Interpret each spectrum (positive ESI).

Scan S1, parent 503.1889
mz 99.0446 intensity 3; mz 105.0338 intensity 13 "C7H5O+"; mz 149.0595 intensity 100 "C9H9O2+"; mz 150.0629 intensity 10; mz 193.0854 intensity 5 "C11H13O3+"
Annotation: Ion formula C26H31O10+; adduct and structure open. A better scan would help confirm this. (p = 0.92). Eluted at 373 s.

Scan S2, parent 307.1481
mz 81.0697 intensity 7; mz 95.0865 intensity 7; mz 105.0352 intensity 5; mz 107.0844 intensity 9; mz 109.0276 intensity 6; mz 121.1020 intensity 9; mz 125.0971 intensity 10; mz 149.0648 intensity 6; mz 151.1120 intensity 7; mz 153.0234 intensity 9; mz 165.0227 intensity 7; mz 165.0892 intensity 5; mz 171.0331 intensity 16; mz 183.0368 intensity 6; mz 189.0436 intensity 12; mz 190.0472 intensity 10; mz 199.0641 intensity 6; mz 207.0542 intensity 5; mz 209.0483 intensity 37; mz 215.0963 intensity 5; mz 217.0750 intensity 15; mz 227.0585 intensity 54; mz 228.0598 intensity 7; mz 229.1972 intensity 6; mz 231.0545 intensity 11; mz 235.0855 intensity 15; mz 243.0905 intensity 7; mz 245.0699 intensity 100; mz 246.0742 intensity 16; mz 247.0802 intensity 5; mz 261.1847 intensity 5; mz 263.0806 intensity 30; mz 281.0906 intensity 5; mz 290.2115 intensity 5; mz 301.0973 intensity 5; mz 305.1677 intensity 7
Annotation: Probably not a sample metabolite as such: calcium adduct ion, CaC12H29NO3S+. (p = 0.56). Eluted at 347 s.

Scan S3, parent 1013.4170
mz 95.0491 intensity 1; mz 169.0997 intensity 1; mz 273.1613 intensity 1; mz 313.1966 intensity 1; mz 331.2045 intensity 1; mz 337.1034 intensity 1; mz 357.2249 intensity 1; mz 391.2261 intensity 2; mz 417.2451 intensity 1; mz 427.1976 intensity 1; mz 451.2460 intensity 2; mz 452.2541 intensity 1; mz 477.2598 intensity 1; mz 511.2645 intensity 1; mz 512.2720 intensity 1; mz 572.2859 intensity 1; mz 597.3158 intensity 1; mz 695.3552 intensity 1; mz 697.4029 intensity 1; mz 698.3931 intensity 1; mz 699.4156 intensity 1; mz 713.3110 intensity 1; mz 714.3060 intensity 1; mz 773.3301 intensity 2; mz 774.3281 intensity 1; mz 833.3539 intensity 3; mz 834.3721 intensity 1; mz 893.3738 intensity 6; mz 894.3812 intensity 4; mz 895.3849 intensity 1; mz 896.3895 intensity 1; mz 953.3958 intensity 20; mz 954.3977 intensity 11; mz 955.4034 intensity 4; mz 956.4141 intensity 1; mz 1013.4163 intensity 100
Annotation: Precursor loses C2H4O2 to 953.3958, C6H12O6 to 833.3539. Eluted at 369 s.

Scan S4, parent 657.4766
mz 99.0803 intensity 7 "C6H11O+"; mz 115.0756 intensity 8 "C6H11O2+"; mz 117.0916 intensity 100 "C6H13O2+"; mz 118.0928 intensity 9; mz 125.0973 intensity 12 "C8H13O+"; mz 157.1220 intensity 6 "C9H17O2+"; mz 171.1017 intensity 9 "C9H15O3+"; mz 173.1170 intensity 5 "C9H17O3+"; mz 175.1326 intensity 36 "C9H19O3+"; mz 189.1091 intensity 5; mz 191.1029 intensity 5; mz 195.9557 intensity 4; mz 209.1175 intensity 4 "C12H17O3+"; mz 213.9651 intensity 5; mz 215.1252 intensity 5; mz 219.1420 intensity 4; mz 227.1280 intensity 22 "C12H19O4+"; mz 233.1745 intensity 15 "C12H25O4+"; mz 245.1403 intensity 4 "C12H21O5+"; mz 309.2290 intensity 5 "C15H33O6+"; mz 311.1237 intensity 5; mz 323.1195 intensity 8; mz 331.1839 intensity 5; mz 341.1289 intensity 7; mz 341.1976 intensity 4 "C18H29O6+"; mz 343.1378 intensity 5; mz 351.1914 intensity 5; mz 359.1423 intensity 7; mz 367.2034 intensity 6; mz 369.1927 intensity 9; mz 371.2133 intensity 4; mz 387.2039 intensity 6; mz 453.2501 intensity 7; mz 515.2703 intensity 5; mz 655.3190 intensity 6; mz 655.3845 intensity 5
Annotation: [M+H]+ of C33H68O12, probably PPG (11), CC(O)COC(C)COC(C)COC(C)COC(C)COC(C)COC(C)COC(C)COC(C)COC(C)COC(C)CO. (p = 0.85). Eluted at 358 s.
Possible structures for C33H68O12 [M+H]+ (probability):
  PPG (11), CC(O)COC(C)COC(C)COC(C)COC(C)COC(C)COC(C)COC(C)COC(C)COC(C)COC(C)CO, p=85%
  not listed, p=15%

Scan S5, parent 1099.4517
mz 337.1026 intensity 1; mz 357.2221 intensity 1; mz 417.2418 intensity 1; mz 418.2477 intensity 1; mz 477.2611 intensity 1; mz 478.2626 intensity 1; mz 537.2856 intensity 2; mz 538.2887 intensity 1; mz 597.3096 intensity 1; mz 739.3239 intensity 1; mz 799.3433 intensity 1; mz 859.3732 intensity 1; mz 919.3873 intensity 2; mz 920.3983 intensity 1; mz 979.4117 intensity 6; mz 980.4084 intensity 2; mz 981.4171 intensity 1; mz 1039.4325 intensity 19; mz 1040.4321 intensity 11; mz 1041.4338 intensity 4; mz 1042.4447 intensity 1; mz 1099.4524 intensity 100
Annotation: Precursor loses C2H4O2 to 1039.4325, C6H12O6 to 919.3873. Eluted at 370 s.

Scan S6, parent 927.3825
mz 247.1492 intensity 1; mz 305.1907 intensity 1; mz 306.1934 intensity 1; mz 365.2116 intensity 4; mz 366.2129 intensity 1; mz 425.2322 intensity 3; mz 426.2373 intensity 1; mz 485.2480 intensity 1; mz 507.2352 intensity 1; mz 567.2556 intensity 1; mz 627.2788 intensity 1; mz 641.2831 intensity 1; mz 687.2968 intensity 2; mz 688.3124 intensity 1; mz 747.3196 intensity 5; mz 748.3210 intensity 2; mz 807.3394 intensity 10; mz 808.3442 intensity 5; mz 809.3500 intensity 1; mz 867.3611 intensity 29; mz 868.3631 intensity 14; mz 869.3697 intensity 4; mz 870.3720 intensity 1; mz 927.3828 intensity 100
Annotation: Precursor loses C2H4O2 to 867.3611, C6H12O6 to 747.3196. Eluted at 352 s.

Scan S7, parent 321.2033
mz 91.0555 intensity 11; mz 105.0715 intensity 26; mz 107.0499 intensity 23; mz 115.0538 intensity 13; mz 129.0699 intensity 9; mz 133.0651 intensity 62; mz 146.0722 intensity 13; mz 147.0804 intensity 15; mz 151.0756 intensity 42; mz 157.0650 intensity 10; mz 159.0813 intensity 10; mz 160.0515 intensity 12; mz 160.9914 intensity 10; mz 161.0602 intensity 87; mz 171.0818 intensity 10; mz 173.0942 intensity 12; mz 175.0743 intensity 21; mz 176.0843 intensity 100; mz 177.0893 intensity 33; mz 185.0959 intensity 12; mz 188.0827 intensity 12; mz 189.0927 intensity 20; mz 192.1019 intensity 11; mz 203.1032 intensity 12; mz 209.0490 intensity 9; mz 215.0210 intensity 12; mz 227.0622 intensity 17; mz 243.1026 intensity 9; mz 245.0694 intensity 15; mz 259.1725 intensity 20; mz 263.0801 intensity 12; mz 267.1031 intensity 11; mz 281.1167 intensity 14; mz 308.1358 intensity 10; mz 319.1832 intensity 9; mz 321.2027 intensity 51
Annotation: Ranked ion formulas (unconfirmed): C19H29O4+ (score 0.14, explains 76%). Eluted at 355 s.

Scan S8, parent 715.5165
mz 99.0820 intensity 13 "C6H11O+"; mz 115.0760 intensity 14 "C6H11O2+"; mz 117.0909 intensity 100 "C6H13O2+"; mz 118.0964 intensity 8; mz 125.0943 intensity 8; mz 157.1010 intensity 16 "C12H13+"; mz 158.1035 intensity 7; mz 167.1014 intensity 6; mz 175.1320 intensity 63 "C9H19O3+"; mz 176.1368 intensity 11; mz 187.1060 intensity 6; mz 227.1263 intensity 6 "C12H19O4+"; mz 233.1732 intensity 24 "C12H25O4+"; mz 234.1762 intensity 12; mz 239.0829 intensity 11; mz 240.0882 intensity 8; mz 245.1416 intensity 6 "C12H21O5+"; mz 295.1436 intensity 11; mz 296.1451 intensity 6; mz 337.1047 intensity 20; mz 338.1070 intensity 6; mz 353.2149 intensity 6; mz 355.2190 intensity 12; mz 359.2162 intensity 6; mz 361.2339 intensity 9; mz 369.1967 intensity 6; mz 373.2177 intensity 7; mz 399.2101 intensity 7; mz 399.2398 intensity 7; mz 401.2184 intensity 7; mz 403.2024 intensity 8; mz 403.2437 intensity 7; mz 405.2222 intensity 8; mz 411.2131 intensity 8; mz 712.4142 intensity 10; mz 713.4203 intensity 39
Annotation: Tentatively PPG (12), CC(O)COC(C)COC(C)COC(C)COC(C)COC(C)COC(C)COC(C)COC(C)COC(C)COC(C)COC(C)CO or a related isomer (C36H74O13, [M+H]+). (p = 0.52). Eluted at 377 s.
Possible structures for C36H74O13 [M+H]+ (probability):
  PPG (12), CC(O)COC(C)COC(C)COC(C)COC(C)COC(C)COC(C)COC(C)COC(C)COC(C)COC(C)COC(C)CO, p=37%
  not listed, p=63%

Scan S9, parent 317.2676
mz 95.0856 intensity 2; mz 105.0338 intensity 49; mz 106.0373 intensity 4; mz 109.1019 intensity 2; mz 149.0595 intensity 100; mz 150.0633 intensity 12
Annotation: C18H37O4+; most likely C18H36O4 as [M+H]+. No structure assigned. Eluted at 375 s.

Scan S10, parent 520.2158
mz 99.0447 intensity 3; mz 105.0342 intensity 11 "C7H5O+"; mz 149.0596 intensity 100 "C9H9O2+"; mz 150.0634 intensity 11; mz 193.0859 intensity 7 "C11H13O3+"; mz 271.0733 intensity 2; mz 333.0912 intensity 2; mz 337.1276 intensity 4 "C17H21O7+ (loss of C9H13NO3)"; mz 403.1327 intensity 2
Annotation: C26H34NO10+; most likely C26H30O10 as [M+NH4]+. No structure assigned. Likely class: Benzene and substituted derivatives. A better scan would help confirm this. (p = 0.87). Eluted at 373 s.
Possible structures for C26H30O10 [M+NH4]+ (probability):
  O=C(CCC(=O)OCCOCCOC(=O)c1ccccc1)OCCOCCOC(=O)c1ccccc1 (in silico), p=19%
  not listed, p=81%

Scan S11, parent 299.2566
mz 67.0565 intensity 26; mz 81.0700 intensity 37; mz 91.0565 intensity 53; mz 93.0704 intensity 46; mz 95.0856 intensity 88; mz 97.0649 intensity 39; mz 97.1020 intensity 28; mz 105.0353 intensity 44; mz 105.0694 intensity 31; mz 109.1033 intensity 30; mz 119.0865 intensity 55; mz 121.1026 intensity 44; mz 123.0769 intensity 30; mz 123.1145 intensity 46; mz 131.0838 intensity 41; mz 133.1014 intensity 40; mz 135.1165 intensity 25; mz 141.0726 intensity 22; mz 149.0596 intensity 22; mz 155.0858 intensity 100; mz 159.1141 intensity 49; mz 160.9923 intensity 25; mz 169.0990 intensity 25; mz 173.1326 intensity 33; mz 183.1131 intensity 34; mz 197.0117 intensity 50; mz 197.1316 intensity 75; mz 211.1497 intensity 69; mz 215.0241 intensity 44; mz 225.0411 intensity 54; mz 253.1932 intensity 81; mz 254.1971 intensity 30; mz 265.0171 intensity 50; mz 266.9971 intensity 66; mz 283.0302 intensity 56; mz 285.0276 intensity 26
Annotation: Low-mass fragments fit 109.1033 C8H13+, 97.1020 C7H13+. Eluted at 368 s.

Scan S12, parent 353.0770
mz 77.0450 intensity 3; mz 93.0715 intensity 3; mz 95.0487 intensity 4 "C6H7O+"; mz 95.0870 intensity 5 "C7H11+"; mz 105.0345 intensity 100 "C7H5O+ benzoyl"; mz 106.0358 intensity 4; mz 111.0823 intensity 4; mz 121.1004 intensity 6 "C9H13+"; mz 131.0836 intensity 4; mz 145.0164 intensity 8; mz 147.1162 intensity 5 "C11H15+"; mz 149.0598 intensity 84 "C9H9O2+ (piece *CCOC(=O)c1ccccc1)"; mz 150.0657 intensity 8; mz 155.1052 intensity 4; mz 160.9905 intensity 24; mz 163.0266 intensity 8; mz 165.1254 intensity 4; mz 179.0020 intensity 31; mz 179.1426 intensity 5; mz 181.0383 intensity 9; mz 193.9665 intensity 5; mz 197.0136 intensity 29; mz 198.0123 intensity 3; mz 209.1516 intensity 6; mz 211.9739 intensity 7; mz 215.0221 intensity 37; mz 229.9859 intensity 9; mz 249.0400 intensity 6; mz 267.0547 intensity 12; mz 285.0623 intensity 15; mz 291.2274 intensity 4; mz 293.0682 intensity 7; mz 294.0723 intensity 4; mz 311.0788 intensity 16; mz 351.1122 intensity 4; mz 351.2151 intensity 5
Annotation: [M+K]+ of C18H18O5, probably Diethylene glycol dibenzoate, O=C(OCCOCCOC(=O)c1ccccc1)c1ccccc1. Likely class: Benzene and substituted derivatives. (p = 0.85). Eluted at 365 s.
Possible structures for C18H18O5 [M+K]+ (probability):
  Diethylene glycol dibenzoate, O=C(OCCOCCOC(=O)c1ccccc1)c1ccccc1, p=85%
  not listed, p=15%

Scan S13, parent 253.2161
mz 81.0680 intensity 5; mz 83.0507 intensity 3; mz 83.0866 intensity 5 "C6H11+ (loss of C10H18O2)"; mz 91.0543 intensity 4 "C7H7+ (loss of C9H22O2)"; mz 93.0713 intensity 5 "C7H9+ (loss of C9H20O2)"; mz 95.0856 intensity 9 "C7H11+ (loss of C9H18O2)"; mz 97.0656 intensity 6 "C6H9O+ (loss of C10H20O)"; mz 105.0342 intensity 15; mz 107.0874 intensity 6 "C8H11+ (loss of C8H18O2)"; mz 109.0997 intensity 5 "C8H13+ (loss of C8H16O2)"; mz 113.0598 intensity 6 "C6H9O2+ (loss of C10H20)"; mz 119.0879 intensity 7; mz 123.0778 intensity 3; mz 125.0918 intensity 4; mz 127.0747 intensity 31 "C7H11O2+ (loss of C9H18)"; mz 128.0777 intensity 4; mz 129.0907 intensity 6 "C7H13O2+ (loss of C9H16)"; mz 133.1010 intensity 5 "C10H13+ (loss of C6H16O2)"; mz 135.1195 intensity 9; mz 136.1193 intensity 3; mz 137.0571 intensity 3; mz 141.0910 intensity 100 "C8H13O2+ (loss of C8H16)"; mz 142.0951 intensity 14; mz 153.0906 intensity 8 "C9H13O2+ (loss of C7H16)"; mz 157.1230 intensity 4; mz 163.0282 intensity 4; mz 167.1024 intensity 4; mz 169.1229 intensity 5 "C10H17O2+ (loss of C6H12)"; mz 197.1549 intensity 3; mz 253.2158 intensity 3 "C16H29O2+ (precursor)"
Annotation: C16H29O2+; most likely C16H28O2 as [M+H]+. No structure assigned. (p = 0.83). Eluted at 348 s.

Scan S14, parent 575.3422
mz 83.0863 intensity 6 "C6H11+"; mz 97.1022 intensity 21 "C7H13+"; mz 107.0863 intensity 10 "C8H11+"; mz 109.1016 intensity 2; mz 125.0967 intensity 74 "C8H13O+"; mz 126.1002 intensity 6; mz 135.0805 intensity 5 "C9H11O+"; mz 143.1071 intensity 11 "C8H15O2+"; mz 153.0918 intensity 19 "C9H13O2+"; mz 171.1016 intensity 74 "C9H15O3+"; mz 172.1054 intensity 8; mz 189.1122 intensity 62 "C9H17O4+"; mz 190.1159 intensity 6; mz 199.1337 intensity 4; mz 227.1278 intensity 100 "C12H19O4+"; mz 228.1308 intensity 11; mz 245.1382 intensity 30 "C12H21O5+"; mz 246.1429 intensity 5; mz 259.1665 intensity 3; mz 261.1095 intensity 4; mz 277.1799 intensity 5 "C17H25O3+"; mz 295.1898 intensity 8 "C17H27O4+"; mz 337.1026 intensity 3; mz 369.2266 intensity 49 "C20H33O6+"; mz 370.2293 intensity 10; mz 387.2373 intensity 64 "C20H35O7+ (loss of C9H16O4)"; mz 388.2410 intensity 13; mz 389.2414 intensity 3; mz 397.2210 intensity 17 "C21H33O7+ (loss of C8H18O4)"; mz 398.2253 intensity 3; mz 415.2321 intensity 31 "C21H35O8+ (loss of C8H16O3)"; mz 416.2368 intensity 8; mz 539.3201 intensity 21 "C29H47O9+ (loss of 2 H2O)"; mz 540.3239 intensity 7; mz 557.3319 intensity 20 "C29H49O10+ (loss of H2O)"; mz 558.3341 intensity 7
Annotation: Ion formula probably C29H51O11+. Eluted at 346 s.

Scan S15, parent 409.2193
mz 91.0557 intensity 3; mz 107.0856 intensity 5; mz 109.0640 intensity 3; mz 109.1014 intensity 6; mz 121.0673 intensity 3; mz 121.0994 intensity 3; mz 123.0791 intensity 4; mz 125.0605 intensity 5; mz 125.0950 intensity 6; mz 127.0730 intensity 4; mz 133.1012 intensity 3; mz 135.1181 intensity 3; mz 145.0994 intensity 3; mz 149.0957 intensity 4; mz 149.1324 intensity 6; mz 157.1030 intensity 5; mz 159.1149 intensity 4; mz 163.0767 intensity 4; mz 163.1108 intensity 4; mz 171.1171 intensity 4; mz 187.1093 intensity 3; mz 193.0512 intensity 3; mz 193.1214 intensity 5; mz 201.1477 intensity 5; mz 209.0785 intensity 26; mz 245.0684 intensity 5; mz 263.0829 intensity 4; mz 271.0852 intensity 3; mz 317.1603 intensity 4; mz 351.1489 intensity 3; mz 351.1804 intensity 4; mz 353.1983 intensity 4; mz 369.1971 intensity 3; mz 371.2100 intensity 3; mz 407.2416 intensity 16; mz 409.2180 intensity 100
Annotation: Low-mass fragments fit 135.1181 C10H15+. Eluted at 355 s.

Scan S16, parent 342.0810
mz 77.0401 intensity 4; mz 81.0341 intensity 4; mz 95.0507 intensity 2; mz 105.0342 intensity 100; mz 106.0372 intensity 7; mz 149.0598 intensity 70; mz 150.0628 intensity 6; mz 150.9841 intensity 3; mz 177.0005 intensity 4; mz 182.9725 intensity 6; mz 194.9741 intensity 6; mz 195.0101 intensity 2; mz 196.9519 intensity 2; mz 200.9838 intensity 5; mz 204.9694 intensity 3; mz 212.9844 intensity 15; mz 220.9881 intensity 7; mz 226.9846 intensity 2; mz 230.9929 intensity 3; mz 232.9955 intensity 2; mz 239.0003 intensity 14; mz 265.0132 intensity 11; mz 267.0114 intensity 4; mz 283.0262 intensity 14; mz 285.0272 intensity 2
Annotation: Probably not a sample metabolite as such: calcium adduct ion, CaC17H19N2OCl+. (p = 0.55). Eluted at 363 s.

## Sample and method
Acquired on: maXis
Material: swab
Title: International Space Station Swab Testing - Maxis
